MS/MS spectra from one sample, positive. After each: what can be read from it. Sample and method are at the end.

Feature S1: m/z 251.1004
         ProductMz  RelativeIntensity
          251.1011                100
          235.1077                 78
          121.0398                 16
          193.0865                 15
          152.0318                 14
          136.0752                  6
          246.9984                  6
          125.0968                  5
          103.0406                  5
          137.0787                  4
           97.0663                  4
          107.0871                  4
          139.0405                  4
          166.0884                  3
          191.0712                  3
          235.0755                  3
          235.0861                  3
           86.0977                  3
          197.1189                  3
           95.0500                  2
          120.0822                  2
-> Ion formula C10H16N2NaO4+; adduct and structure open. Another ion of the same compound would help confirm this. Observed at 64 s.

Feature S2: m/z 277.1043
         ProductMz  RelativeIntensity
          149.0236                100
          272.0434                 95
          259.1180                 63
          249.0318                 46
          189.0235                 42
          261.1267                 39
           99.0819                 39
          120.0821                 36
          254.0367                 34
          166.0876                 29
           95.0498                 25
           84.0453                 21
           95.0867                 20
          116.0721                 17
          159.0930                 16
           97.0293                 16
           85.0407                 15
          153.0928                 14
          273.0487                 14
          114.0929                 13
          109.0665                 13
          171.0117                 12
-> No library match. No formula scored well. Small ions: 95.0498 C6H7O+. Observed at 64 s.

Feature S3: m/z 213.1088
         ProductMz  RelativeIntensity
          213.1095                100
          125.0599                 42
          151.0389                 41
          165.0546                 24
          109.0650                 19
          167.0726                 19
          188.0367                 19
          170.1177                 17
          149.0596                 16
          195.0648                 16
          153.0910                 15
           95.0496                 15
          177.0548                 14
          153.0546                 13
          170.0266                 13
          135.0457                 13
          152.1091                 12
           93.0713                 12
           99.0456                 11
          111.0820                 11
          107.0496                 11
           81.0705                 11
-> Best ion formula, uncertain: C9H18NaO4+. The call may need more than this one scan. Much of the strong signal is not assigned to this ion. Observed at 64 s.

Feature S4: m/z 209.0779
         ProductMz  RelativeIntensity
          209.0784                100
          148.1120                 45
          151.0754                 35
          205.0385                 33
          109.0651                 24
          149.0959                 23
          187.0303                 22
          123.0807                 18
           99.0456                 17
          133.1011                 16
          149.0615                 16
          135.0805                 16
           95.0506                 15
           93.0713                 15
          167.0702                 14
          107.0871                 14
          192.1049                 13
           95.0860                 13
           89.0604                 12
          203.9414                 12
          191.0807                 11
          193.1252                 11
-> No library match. No formula scored well. Small ions: 123.0807 C8H11O+, 109.0651 C7H9O+, 95.0860 C7H11+. Observed at 66 s.

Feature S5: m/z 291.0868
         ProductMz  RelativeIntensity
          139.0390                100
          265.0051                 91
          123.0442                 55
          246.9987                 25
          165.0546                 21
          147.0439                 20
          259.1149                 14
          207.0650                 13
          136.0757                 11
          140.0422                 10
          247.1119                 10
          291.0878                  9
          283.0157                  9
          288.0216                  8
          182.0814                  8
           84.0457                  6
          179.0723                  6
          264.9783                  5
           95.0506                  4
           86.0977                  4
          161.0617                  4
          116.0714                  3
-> [M+H]+ of C15H14O6, probably epicatechin, Oc1cc(O)c2c(c1)OC(c1ccc(O)c(O)c1)C(O)C2. Likely class: Flavonoids. Estimated probability 0.87. Observed at 66 s.
Chance of each structure for C15H14O6 [M+H]+: 0.87 epicatechin, Oc1cc(O)c2c(c1)OC(c1ccc(O)c(O)c1)C(O)C2 | 0.13 not listed
Assigned peaks: 123.0442 = C7H7O2+ | 139.0390 = C7H7O3+ | 147.0439 = C9H7O2+ | 165.0546 = C9H9O3+ | 207.0650 = C11H11O4+ loss of C4H4O2 | 291.0878 = C15H15O6+ (precursor)

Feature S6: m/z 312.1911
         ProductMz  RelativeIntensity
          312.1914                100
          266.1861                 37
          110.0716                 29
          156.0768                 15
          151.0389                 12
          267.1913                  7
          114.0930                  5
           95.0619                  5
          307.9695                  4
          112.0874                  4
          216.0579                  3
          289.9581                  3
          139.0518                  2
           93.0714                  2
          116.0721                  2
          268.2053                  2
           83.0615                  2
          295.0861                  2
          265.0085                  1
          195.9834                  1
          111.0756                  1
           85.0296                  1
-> C15H26N3O4+; most likely C15H25N3O4 as [M+H]+. No structure assigned. Estimated probability 0.76. Observed at 66 s.
Assigned peaks: 110.0716 = C5H8N3+ | 112.0874 = C5H10N3+ | 151.0389 = C8H7O3+ | 156.0768 = C6H10N3O2+ | 266.1861 = C14H24N3O2+ loss of CH2O2 | 312.1914 = C15H26N3O4+ (precursor)

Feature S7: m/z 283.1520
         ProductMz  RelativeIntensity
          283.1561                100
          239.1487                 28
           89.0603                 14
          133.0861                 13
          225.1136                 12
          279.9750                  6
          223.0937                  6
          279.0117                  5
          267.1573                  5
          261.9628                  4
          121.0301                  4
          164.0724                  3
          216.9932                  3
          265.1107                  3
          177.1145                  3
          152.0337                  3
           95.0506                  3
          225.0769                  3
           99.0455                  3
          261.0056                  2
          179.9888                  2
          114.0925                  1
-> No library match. No formula scored well. Small ions: 133.0861 C6H13O3+, 89.0603 C4H9O2+. Observed at 68 s.

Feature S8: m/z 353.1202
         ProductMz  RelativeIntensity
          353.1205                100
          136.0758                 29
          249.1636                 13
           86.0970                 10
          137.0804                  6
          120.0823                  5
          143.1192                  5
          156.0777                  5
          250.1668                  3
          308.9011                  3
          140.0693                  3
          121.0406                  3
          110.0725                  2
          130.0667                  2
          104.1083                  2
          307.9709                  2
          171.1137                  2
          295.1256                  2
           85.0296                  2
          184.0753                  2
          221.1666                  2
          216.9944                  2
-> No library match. No formula scored well. Small ions: 136.0758 C8H10NO+, 86.0970 C5H12N+. Observed at 68 s.

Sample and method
Sample origin: Homo sapiens
Mass spectrometer: Q Exactive
Preparation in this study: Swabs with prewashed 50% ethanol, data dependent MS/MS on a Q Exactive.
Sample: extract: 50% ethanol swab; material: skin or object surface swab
Data set: MS Group 4 Person 4.1 through 4.4
